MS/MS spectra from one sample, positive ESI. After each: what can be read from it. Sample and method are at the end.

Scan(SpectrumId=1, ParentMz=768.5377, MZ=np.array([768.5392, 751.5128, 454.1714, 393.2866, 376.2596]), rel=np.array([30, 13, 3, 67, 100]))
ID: Tentative composition C42H70N7O6+. This ion alone may not settle the call. Eluted at 0.7 min.
Assigned peaks: 376.2596: C21H34N3O3+; 393.2866: C21H37N4O3+; 751.5128: C42H67N6O6+ (loss of NH3); 768.5392: precursor

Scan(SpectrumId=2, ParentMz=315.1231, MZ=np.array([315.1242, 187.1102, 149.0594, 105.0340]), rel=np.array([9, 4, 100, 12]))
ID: Likely Diethylene glycol dibenzoate, O=C(OCCOCCOC(=O)c1ccccc1)c1ccccc1 (C18H18O5, [M+H]+). Class: Benzene and substituted derivatives. Eluted at 0.7 min.
Ranked candidates for C18H18O5 [M+H]+: Diethylene glycol dibenzoate, O=C(OCCOCCOC(=O)c1ccccc1)c1ccccc1: 0.89; other: 0.11
Assigned peaks: 105.0340: C7H5O+ benzoyl; 149.0594: C9H9O2+ (piece *CCOC(=O)c1ccccc1); 315.1242: precursor

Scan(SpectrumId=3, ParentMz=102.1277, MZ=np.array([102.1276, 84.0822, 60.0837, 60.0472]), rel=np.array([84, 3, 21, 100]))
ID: Tentative composition C6H16N+. Eluted at 0.9 min.

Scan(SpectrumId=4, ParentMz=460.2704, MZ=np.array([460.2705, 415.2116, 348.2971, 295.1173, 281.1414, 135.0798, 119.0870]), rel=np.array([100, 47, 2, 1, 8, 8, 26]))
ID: Tentative composition C26H38NO6+. Eluted at 0.6 min.
Assigned peaks: 135.0798: C9H11O+; 281.1414: C18H19NO2+•; 415.2116: C24H31O6+ (loss of C2H7N); 460.2705: precursor

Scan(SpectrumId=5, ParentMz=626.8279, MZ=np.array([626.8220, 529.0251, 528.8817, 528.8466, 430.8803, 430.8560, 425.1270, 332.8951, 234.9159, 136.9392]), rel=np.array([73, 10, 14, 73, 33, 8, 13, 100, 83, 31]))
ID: Reads as inorganic or metal-containing ion. Eluted at 0.5 min.

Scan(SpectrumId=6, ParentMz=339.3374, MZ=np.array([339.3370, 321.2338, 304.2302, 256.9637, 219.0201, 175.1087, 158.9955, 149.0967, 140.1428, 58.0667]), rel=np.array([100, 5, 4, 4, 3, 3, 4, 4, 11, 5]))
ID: Tentative composition C21H43N2O+. Eluted at 0.9 min.

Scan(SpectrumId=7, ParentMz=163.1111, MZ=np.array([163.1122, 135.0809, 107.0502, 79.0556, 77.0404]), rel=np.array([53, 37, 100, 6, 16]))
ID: Ion formula C11H15O+; adduct and structure open. This scan alone may not settle the call. Eluted at 0.5 min.

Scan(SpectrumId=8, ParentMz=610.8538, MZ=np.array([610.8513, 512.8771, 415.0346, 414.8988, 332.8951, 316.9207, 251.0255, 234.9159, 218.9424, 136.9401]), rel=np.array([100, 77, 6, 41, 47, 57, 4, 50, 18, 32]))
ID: Reads as inorganic or metal-containing ion. Eluted at 0.5 min.

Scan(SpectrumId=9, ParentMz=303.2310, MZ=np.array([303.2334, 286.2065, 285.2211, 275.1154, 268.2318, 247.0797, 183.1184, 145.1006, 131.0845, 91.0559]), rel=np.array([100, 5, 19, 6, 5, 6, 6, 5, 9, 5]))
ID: Ion formula C20H31O2+; adduct and structure open. Eluted at 0.8 min.

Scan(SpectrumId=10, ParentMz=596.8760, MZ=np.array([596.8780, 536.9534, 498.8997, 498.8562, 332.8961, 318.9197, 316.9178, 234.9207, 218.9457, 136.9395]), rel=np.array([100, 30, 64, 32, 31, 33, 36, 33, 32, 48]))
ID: Reads as inorganic or metal-containing ion. This scan alone may not settle the call. Eluted at 0.5 min.

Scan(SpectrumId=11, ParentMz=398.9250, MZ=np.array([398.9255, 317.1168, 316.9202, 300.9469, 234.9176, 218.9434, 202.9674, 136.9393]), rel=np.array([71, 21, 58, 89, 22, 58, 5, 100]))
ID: Reads as inorganic or metal-containing ion. Eluted at 0.5 min.

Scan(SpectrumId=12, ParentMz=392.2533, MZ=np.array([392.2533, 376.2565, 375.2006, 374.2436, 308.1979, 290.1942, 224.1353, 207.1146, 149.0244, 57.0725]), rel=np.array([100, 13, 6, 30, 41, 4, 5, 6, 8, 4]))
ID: Likely formula C21H33N3O4 ([M+H]+, ion C21H34N3O4+). This scan alone may not settle the call. Eluted at 0.8 min.
Ranked candidates for C21H33N3O4 [M+H]+: CC(C)(C)C(=O)Nc1cc(NC(=O)C(C)(C)C)c(O)c(NC(=O)C(C)(C)C)c1 (in silico): 0.14; other: 0.86
Assigned peaks: 374.2436: C21H32N3O3+ (loss of H2O); 392.2533: precursor

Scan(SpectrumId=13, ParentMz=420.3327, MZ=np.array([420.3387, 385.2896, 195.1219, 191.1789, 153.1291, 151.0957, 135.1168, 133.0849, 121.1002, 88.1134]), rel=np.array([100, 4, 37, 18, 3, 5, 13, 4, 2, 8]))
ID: Candidate ion formulas, none certain: C22H46NO6+ (score 0.77, explains 62%). Under C22H46NO6+: fragment formulas: 195.1219 C8H19O5+, 191.1789 C14H23+, 151.0957 C6H15O4+, 135.1168 C10H15+, 121.1002 C9H13+. Eluted at 0.8 min.

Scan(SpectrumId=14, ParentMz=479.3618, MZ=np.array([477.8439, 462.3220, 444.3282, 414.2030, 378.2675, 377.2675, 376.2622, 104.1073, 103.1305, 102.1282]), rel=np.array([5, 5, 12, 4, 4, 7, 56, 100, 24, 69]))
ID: Low-mass fragments fit 104.1073 C5H14NO+, 102.1282 C6H16N+. Commonly read as 104.1073 (choline), though other structures fit. Candidate ion formulas, none certain: C31H47N2O2+ (score 0.15, explains 71%). Eluted at 0.6 min.

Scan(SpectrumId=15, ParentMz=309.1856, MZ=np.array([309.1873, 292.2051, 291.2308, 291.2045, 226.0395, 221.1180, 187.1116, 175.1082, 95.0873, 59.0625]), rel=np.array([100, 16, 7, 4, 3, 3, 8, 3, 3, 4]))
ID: No annotation. Eluted at 0.9 min.

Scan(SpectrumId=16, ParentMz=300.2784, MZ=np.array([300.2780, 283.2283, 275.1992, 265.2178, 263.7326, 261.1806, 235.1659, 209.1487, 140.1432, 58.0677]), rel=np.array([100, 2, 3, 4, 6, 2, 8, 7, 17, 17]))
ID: No annotation. Eluted at 0.7 min.

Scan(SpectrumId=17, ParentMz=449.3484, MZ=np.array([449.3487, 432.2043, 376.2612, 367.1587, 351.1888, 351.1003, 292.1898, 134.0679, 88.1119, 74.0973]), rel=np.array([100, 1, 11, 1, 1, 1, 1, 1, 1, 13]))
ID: Low-mass fragments fit 74.0973 C4H12N+. Candidate ion formulas, none certain: C25H45N4O3+ (score 0.29, explains 72%). Eluted at 0.6 min.

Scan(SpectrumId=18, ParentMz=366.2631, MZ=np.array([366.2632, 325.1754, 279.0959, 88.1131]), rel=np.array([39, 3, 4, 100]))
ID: Tentative composition C19H37NNaO4+. This ion alone may not settle the call. Eluted at 0.9 min.

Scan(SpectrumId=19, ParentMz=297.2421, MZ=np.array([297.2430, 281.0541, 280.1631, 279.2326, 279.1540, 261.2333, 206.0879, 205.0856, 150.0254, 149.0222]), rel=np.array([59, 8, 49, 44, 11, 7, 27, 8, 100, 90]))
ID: Tentative composition C18H33O3+. This ion alone may not settle the call. Eluted at 0.9 min.

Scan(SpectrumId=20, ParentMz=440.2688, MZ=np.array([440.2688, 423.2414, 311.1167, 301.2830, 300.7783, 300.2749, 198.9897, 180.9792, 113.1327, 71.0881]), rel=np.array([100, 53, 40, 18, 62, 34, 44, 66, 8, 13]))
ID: Tentatively Docusate, CCCCC(CC)COC(=O)CC(C(=O)OCC(CC)CCCC)S(=O)(=O)O (C20H38O7S, [M+NH4]+). Class: Fatty Acyls. Eluted at 0.9 min.
Ranked candidates for C20H38O7S [M+NH4]+: Docusate, CCCCC(CC)COC(=O)CC(C(=O)OCC(CC)CCCC)S(=O)(=O)O: 0.51; 1,4-dioctoxy-1,4-dioxobutane-2-sulfonic acid, CCCCCCCCOC(=O)CC(C(=O)OCCCCCCCC)S(=O)(=O)O: 0.07; 1,4-bis(6-methylheptoxy)-1,4-dioxobutane-2-sulfonic acid, CC(C)CCCCCOC(=O)CC(C(=O)OCCCCCC(C)C)S(=O)(=O)O: 0.06; 1,4-bis(2-methylheptoxy)-1,4-dioxobutane-2-sulfonic acid, CCCCCC(C)COC(=O)CC(C(=O)OCC(C)CCCCC)S(=O)(=O)O: 0.06; CC(COC(=O)CC(C(=O)OCC(C)CC(C)(C)C)S(=O)(=O)O)CC(C)(C)C: 0.05; other: 0.25
Assigned peaks: 113.1327: C8H17+; 180.9792: C4H5O6S+; 198.9897: C4H7O7S+; 311.1167: C12H23O7S+ (loss of C8H19N); 423.2414: C20H39O7S+ (loss of NH3); 440.2688: precursor

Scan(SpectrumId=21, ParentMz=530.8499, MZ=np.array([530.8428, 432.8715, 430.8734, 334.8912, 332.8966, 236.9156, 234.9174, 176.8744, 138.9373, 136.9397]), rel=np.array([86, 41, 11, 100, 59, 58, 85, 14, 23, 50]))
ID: Reads as inorganic or metal-containing ion. Eluted at 0.5 min.

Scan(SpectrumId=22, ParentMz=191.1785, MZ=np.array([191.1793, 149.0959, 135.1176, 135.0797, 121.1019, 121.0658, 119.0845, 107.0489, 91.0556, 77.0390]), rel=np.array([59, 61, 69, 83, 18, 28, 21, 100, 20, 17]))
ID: Ion formula C14H23+; adduct and structure open. This scan alone may not settle the call. Eluted at 0.9 min.

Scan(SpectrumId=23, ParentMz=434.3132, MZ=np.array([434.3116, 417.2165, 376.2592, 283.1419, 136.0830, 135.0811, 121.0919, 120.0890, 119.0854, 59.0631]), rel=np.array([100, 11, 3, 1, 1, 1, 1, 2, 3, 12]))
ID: Tentative composition C23H40N5O3+. This ion alone may not settle the call. Eluted at 0.6 min.

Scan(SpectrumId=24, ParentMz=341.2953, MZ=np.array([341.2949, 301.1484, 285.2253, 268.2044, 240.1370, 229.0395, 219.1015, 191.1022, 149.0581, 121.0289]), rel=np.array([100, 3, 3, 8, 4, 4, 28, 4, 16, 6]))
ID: Tentative composition C23H37N2+. This scan alone may not settle the call. Eluted at 0.9 min.

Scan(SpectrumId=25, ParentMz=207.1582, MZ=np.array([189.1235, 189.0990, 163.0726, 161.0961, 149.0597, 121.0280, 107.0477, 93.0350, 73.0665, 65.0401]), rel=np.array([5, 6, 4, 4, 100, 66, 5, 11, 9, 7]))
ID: Tentative composition C10H23O4+. This scan alone may not settle the call. Much of the strong signal is not assigned to this ion. Eluted at 0.5 min.

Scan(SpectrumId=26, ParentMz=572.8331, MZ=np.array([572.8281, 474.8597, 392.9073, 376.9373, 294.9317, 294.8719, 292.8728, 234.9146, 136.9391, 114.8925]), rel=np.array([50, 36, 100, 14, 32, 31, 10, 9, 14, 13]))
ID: Reads as inorganic or metal-containing ion. Eluted at 0.5 min.

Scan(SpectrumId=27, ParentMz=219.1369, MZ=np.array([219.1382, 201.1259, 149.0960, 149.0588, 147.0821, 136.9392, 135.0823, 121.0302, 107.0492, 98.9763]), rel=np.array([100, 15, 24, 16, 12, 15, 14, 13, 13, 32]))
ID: Tentative composition C14H19O2+. This scan alone may not settle the call. Eluted at 0.8 min.

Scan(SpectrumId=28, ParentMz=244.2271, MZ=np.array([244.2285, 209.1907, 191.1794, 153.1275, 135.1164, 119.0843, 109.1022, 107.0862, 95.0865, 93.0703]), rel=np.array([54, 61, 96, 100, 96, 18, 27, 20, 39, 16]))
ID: Tentative composition C14H30NO2+. This scan alone may not settle the call. Eluted at 0.8 min.

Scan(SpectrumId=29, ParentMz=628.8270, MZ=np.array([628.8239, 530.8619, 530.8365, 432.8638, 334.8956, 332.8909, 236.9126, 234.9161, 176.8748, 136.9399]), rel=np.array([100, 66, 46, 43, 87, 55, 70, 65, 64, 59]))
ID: Reads as inorganic or metal-containing ion. This scan alone may not settle the call. Eluted at 0.5 min.

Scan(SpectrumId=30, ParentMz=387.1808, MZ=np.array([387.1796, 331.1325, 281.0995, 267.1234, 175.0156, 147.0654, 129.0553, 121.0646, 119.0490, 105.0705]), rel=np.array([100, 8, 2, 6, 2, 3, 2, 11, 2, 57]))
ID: Tentatively Cc1ccc(C2OC3COC(c4ccc(C)cc4)OC3C(C(O)CO)O2)cc1 (C22H26O6, [M+H]+). Eluted at 0.7 min.
Ranked candidates for C22H26O6 [M+H]+: Cc1ccc(C2OC3COC(c4ccc(C)cc4)OC3C(C(O)CO)O2)cc1: 0.50; Cc1ccc(C2OCC(C(O)C(O)C3COC(c4ccc(C)cc4)O3)O2)cc1: 0.05; other: 0.45
Assigned peaks: 105.0705: C8H9+; 121.0646: C8H9O+; 147.0654: C6H11O4+; 267.1234: C14H19O5+ (loss of C8H8O); 387.1796: precursor

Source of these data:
Sample origin: Mus musculus
Time: 24 weeks of age
Strain: C57BL/6
Treatment: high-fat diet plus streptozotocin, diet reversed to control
Material: dorsal root ganglia
Dataset: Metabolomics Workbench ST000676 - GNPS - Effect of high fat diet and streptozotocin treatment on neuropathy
